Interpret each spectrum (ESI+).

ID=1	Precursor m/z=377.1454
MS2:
120.081:58[C8H10N+]  136.075:62[C6H8N4+•]  166.086:64[C9H12NO2+]  172.086:148[C10H10N3+]  198.070:68  200.084:80[C13H12O2+•]
216.079:123[C13H12O3+•]  243.088:458[C12H11N4O2+]  244.091:73  377.146:1000[C17H21N4O6+ precursor]
END
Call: [M+H]+ of C17H20N4O6; best candidate, uncertain: Riboflavin, Cc1cc2nc3c(=O)[nH]c(=O)nc-3n(CC(O)C(O)C(O)CO)c2cc1C. Likely class: Pteridines and derivatives. Eluted at 197 s.
Ranked candidates for C17H20N4O6 [M+H]+: Riboflavin, Cc1cc2nc3c(=O)[nH]c(=O)nc-3n(CC(O)C(O)C(O)CO)c2cc1C: 58%; Cc1ccc2c(nc3c(=O)[nH]c(=O)nc-3n2CC(O)C(O)C(O)CO)c1C: 8%; not listed: 34%

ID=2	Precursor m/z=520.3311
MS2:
133.086:349[C6H13O3+]  136.073:169  177.115:192[C11H15NO+•]  183.110:112  221.138:184[C10H21O5+]  228.135:112
295.166:155  503.305:1000[C22H47O12+ (loss of NH3)]  504.310:342  520.333:667[C22H50NO12+ precursor]
END
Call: Best ion formula, uncertain: C22H50NO12+. Another ion of the same compound would help confirm this. Eluted at 213 s.

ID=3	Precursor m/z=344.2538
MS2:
132.101:59  185.165:917[C10H21N2O+]  186.166:107  211.143:80  213.160:1000[C11H21N2O2+]  214.165:131
231.168:318  245.186:126[C12H25N2O3+ (loss of C5H9NO)]  342.236:67  344.252:113[C17H34N3O4+ precursor]
END
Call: Likely formula C17H33N3O4 ([M+H]+, ion C17H34N3O4+). This scan alone may not settle the call. Eluted at 216 s.
Ranked candidates for C17H33N3O4 [M+H]+: Val-Ile-Ile, CCC(C)C(NC(=O)C(NC(=O)C(N)C(C)C)C(C)CC)C(=O)O: 16%; Val-Leu-Ile, CCC(C)C(NC(=O)C(CC(C)C)NC(=O)C(N)C(C)C)C(=O)O: 10%; Val-Ile-Leu, CCC(C)C(NC(=O)C(N)C(C)C)C(=O)NC(CC(C)C)C(=O)O: 5%; not listed: 69%

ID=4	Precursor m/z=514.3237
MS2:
152.107:30  187.108:1000[C8H15N2O3+]  187.144:62[C9H19N2O2+]  188.111:90  197.128:71[C10H17N2O2+]  215.139:40
300.192:109[C14H26N3O4+]  310.212:79[C16H28N3O3+]  328.225:24  514.323:158[C24H44N5O7+ precursor]
END
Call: Likely formula C24H43N5O7 ([M+H]+, ion C24H44N5O7+). Eluted at 216 s.

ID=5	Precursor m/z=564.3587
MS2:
133.085:215  177.113:316[C8H17O4+]  221.139:100[C10H21O5+]  265.165:188[C12H25O6+]  309.189:97  529.134:123
547.331:727[C24H51O13+ (loss of NH3)]  547.419:96  548.333:278  564.358:1000[C24H54NO13+ precursor]
END
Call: [M+NH4]+ of C24H50O13, probably dodecaethylene glycol, OCCOCCOCCOCCOCCOCCOCCOCCOCCOCCOCCOCCO. Eluted at 217 s.
Ranked candidates for C24H50O13 [M+NH4]+: dodecaethylene glycol, OCCOCCOCCOCCOCCOCCOCCOCCOCCOCCOCCOCCO: 81%; not listed: 19%

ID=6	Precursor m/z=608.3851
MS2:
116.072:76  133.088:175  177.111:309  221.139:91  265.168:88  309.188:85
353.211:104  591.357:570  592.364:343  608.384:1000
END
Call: Best ion formula, uncertain: C26H58NO14+. Eluted at 221 s.

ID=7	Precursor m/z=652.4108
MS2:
133.086:243[C6H13O3+]  177.111:103  186.088:64  221.136:68  265.162:54  358.172:58[C13H28NO10+]
635.382:496[C28H59O15+ (loss of NH3)]  636.387:114  649.356:52  652.411:1000[C28H62NO15+ precursor]
END
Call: [M+NH4]+ of C28H58O15, probably HO-PEG14-OH, OCCOCCOCCOCCOCCOCCOCCOCCOCCOCCOCCOCCOCCOCCO. Eluted at 223 s.
Ranked candidates for C28H58O15 [M+NH4]+: HO-PEG14-OH, OCCOCCOCCOCCOCCOCCOCCOCCOCCOCCOCCOCCOCCOCCO: 76%; not listed: 24%

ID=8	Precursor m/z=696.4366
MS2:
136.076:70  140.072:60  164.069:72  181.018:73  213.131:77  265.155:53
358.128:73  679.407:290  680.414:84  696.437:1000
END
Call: Best ion formula, uncertain: C30H66NO16+. This scan alone may not settle the call. Eluted at 226 s.

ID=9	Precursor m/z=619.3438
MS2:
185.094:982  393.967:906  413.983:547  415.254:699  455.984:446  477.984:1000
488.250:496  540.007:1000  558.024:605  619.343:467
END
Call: Best ion formula, uncertain: C30H47N6O8+. This scan alone may not settle the call. Much of the strong signal is not assigned to this ion. Eluted at 242 s.

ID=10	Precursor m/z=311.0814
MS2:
108.044:169[C6H6NO+]  141.053:39[C5H7N3O2+•]  154.063:62[C8H10O3+•]  156.011:169[C6H6NO2S+]  156.077:328[C6H10N3O2+]  157.080:36
173.058:67[C9H7N3O+•]  230.082:38  245.103:58[C12H13N4O2+ (loss of H2O2S)]  311.081:1000[C12H15N4O4S+ precursor]
END
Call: [M+H]+ of C12H14N4O4S, probably Sulfadimethoxine, COc1cc(NS(=O)(=O)c2ccc(N)cc2)nc(OC)n1. Likely class: Benzene and substituted derivatives. Eluted at 254 s.
Ranked candidates for C12H14N4O4S [M+H]+: Sulfadimethoxine, COc1cc(NS(=O)(=O)c2ccc(N)cc2)nc(OC)n1: 78%; sulphamoprine, COc1cc(OC)nc(NS(=O)(=O)c2ccc(N)cc2)n1: 9%; Sulfadoxine, COc1ncnc(NS(=O)(=O)c2ccc(N)cc2)c1OC: 5%; not listed: 8%

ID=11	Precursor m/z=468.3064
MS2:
110.071:227[C5H8N3+]  156.076:106[C6H10N3O2+]  159.114:48[C7H15N2O2+]  193.096:57  205.096:73[C11H13N2O2+]  207.113:43[C11H15N2O2+]
342.155:90  422.301:79[C23H40N3O4+ (loss of CH2O2)]  466.234:168  468.306:1000[C24H42N3O6+ precursor]
END
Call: The ion is C24H42N3O6+. This scan alone may not settle the call. Eluted at 254 s.

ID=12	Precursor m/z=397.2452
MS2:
113.107:163[C6H13N2+]  116.071:248[C5H10NO2+]  141.102:528[C7H13N2O+]  209.166:341[C12H21N2O+]  254.187:1000[C13H24N3O2+]  255.189:255
282.183:966  283.183:232  395.234:142  397.250:309
END
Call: Best ion formula, uncertain: C19H33N4O5+. Eluted at 259 s.

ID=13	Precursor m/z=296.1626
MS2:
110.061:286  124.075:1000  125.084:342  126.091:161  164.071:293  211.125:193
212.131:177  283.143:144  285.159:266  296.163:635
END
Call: Candidate ion formulas, none certain: C12H27NO5P+ 0.62. Top candidate: [M+H]+ of C12H26NO5P. Under C12H27NO5P+: fragment formulas: 164.071 C9H10NO2+, 126.091 C7H12NO+, 124.075 C7H10NO+. Eluted at 259 s.

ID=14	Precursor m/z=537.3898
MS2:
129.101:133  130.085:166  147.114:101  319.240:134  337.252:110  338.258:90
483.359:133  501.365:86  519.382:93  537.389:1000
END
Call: The ion is C30H53N2O6+. Eluted at 266 s.

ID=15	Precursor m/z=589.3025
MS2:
333.184:117[C23H25O2+]  346.192:231[C22H24N3O+]  348.207:239[C22H26N3O+]  392.196:136[C23H26N3O3+]  405.204:102[C21H29N2O6+]  406.212:228[C24H28N3O3+]
464.219:378[C26H30N3O5+]  465.225:230[C28H33O6+]  466.230:100  589.302:1000[C33H41N4O6+ precursor]
END
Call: Likely formula C33H40N4O6 ([M+H]+, ion C33H41N4O6+). Likely class: Tetrapyrroles and derivatives. Eluted at 279 s.
Ranked candidates for C33H40N4O6 [M+H]+: CC=C1C(=CC2=NC(=Cc3[nH]c(CC4NC(=O)C(CC)=C4C)c(C)c3CCC(=O)O)C(CCC(=O)O)=C2C)NC(=O)C1C (in silico): 13%; not listed: 87%

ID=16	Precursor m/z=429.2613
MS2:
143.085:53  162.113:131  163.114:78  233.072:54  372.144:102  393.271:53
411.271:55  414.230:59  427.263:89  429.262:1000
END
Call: Best ion formula, uncertain: C24H38NaO5+. This scan alone may not settle the call. Eluted at 283 s.

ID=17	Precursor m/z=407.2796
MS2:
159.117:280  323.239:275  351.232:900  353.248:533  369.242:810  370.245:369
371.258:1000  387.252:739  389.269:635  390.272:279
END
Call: The ion is C24H39O5+. Eluted at 284 s.

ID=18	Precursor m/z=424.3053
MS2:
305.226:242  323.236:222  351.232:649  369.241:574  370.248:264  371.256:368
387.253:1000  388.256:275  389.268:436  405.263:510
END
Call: Best ion formula, uncertain: C24H42NO5+. Another ion of the same compound would help confirm this. Much of the strong signal is not assigned to this ion. Eluted at 285 s.

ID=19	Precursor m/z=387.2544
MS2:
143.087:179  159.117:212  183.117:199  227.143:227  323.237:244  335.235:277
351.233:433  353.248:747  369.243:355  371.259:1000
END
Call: The ion is C24H35O4+. Possibly formed in the source. Eluted at 285 s.

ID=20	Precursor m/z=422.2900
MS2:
223.149:138[C17H19+]  305.228:277[C23H29+]  323.238:216[C23H31O+ (loss of CH9NO4)]  351.231:492[C24H31O2+ (loss of H9NO3)]  352.237:172  369.243:641[C24H33O3+ (loss of 2 H2O + NH3)]
370.244:158  387.252:1000[C24H35O4+ (loss of H2O + NH3)]  388.256:364  405.264:562[C24H37O5+ (loss of NH3)]
END
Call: Likely 3a-7,12-diketo-cholanic-acid, CC(CCC(=O)O)C1CCC2C3C(=O)CC4CC(O)CCC4(C)C3CC(=O)C12C or a close isomer (C24H36O5, [M+NH4]+). Likely class: Steroids and steroid derivatives. Eluted at 286 s.
Ranked candidates for C24H36O5 [M+NH4]+: 3a-7,12-diketo-cholanic-acid, CC(CCC(=O)O)C1CCC2C3C(=O)CC4CC(O)CCC4(C)C3CC(=O)C12C: 38%; 3alpha-Hydroxy-1,7-dioxo-5beta-cholan-24-oic Acid, CC(CCC(=O)O)C1CCC2C3C(=O)CC4CC(O)CC(=O)C4(C)C3CCC12C: 6%; CC12CCC(O)CC1CC(=O)C1(C)C2CC(=O)C2(C)C(CCCC(=O)O)CCC21: 3%; not listed: 53%

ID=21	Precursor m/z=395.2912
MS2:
129.070:85[C10H9+]  147.081:82[C10H11O+]  151.074:66  161.096:66[C11H13O+]  163.073:82  203.108:70[C13H15O2+]
359.269:202[C22H35N2O2+ (loss of 2 H2O)]  377.280:1000[C22H37N2O3+ (loss of H2O)]  378.281:216  395.290:919[C22H39N2O4+ precursor]
END
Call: Best ion formula, uncertain: C22H39N2O4+. Another ion of the same compound would help confirm this. Eluted at 288 s.

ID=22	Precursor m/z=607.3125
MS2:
148.075:581[C9H10NO+]  149.080:68  166.087:1000[C9H12NO2+]  167.089:79  192.064:39  273.160:103[C16H21N2O2+]
291.171:625[C16H23N2O3+]  292.174:90  357.143:87[C19H21N2O5+]  607.311:430[C33H43N4O7+ precursor]
END
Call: Likely formula C33H42N4O7 ([M+H]+, ion C33H43N4O7+). Likely class: Tetrapyrroles and derivatives. Eluted at 289 s.

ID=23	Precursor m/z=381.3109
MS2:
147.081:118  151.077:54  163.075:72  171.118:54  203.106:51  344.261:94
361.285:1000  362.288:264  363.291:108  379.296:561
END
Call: Best ion formula, uncertain: C22H41N2O3+. This scan alone may not settle the call. Eluted at 291 s.

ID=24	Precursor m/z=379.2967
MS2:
129.069:61[C10H9+]  147.081:124[C10H11O+]  163.077:88  175.077:65  175.113:80[C12H15O+]  290.210:59
344.257:166[C22H34NO2+ (loss of H2O + NH3)]  361.286:1000[C22H37N2O2+ (loss of H2O)]  362.286:168  379.296:921[C22H39N2O3+ precursor]
END
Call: Likely formula C22H38N2O3 ([M+H]+, ion C22H39N2O3+). Eluted at 294 s.

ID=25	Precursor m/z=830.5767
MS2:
353.247:327[C24H33O2+]  369.243:240[C24H33O3+]  371.256:245  389.269:199[C24H37O4+]  407.279:508[C24H39O5+]  422.290:469[C24H40NO5+]
424.305:314[C24H42NO5+]  427.245:1000  428.248:275  429.261:549
END
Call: Best ion formula, uncertain: C48H80NO10+. Another ion of the same compound would help confirm this. Eluted at 298 s.

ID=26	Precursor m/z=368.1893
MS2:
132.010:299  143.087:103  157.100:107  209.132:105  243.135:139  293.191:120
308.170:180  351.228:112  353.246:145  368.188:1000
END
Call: The ion is C19H30NO4S+. This scan alone may not settle the call. Eluted at 298 s.

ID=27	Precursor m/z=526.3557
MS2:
147.116:307  161.130:257  187.148:218[C14H19+]  201.165:203  255.209:264[C19H27+]  351.303:264[C26H39+]
490.334:293[C29H48NO3S+ (loss of 2 H2O)]  508.344:886[C29H50NO4S+ (loss of H2O)]  509.348:340  526.355:1000[C29H52NO5S+ precursor]
END
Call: Likely formula C29H51NO5S ([M+H]+, ion C29H52NO5S+). Likely class: Steroids and steroid derivatives. Eluted at 301 s.

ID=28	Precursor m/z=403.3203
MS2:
159.116:102  161.133:129[C12H17+]  239.179:101  253.195:144  255.211:101[C19H27+]  349.288:114[C26H37+ (loss of 3 H2O)]
367.299:177[C26H39O+ (loss of 2 H2O)]  385.311:1000[C26H41O2+ (loss of H2O)]  386.312:344  403.319:309[C26H43O3+ precursor]
END
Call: Tentatively CC(CCC(O)CCO)C1CCC2C3C(O)CC4CC(O)CCC4(C)C3CC(O)C12C or a related isomer (C26H46O5, [M+H-2H2O]+). Likely class: Steroids and steroid derivatives. Eluted at 303 s.

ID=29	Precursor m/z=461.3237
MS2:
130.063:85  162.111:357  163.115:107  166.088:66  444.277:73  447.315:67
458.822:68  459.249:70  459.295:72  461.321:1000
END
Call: The ion is C26H46NaO5+. Another ion of the same compound would help confirm this. Eluted at 304 s.

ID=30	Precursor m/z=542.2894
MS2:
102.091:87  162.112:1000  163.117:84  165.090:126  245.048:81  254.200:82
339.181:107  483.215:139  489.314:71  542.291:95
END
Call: Precursor loses C3H9N to 483.215. Eluted at 308 s.

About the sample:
Source: Homo sapiens
Mass spectrometer: maXis
Study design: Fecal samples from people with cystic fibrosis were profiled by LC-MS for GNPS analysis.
Sample metadata: clinical group: cystic fibrosis; material: feces
Project: CF Fecal study
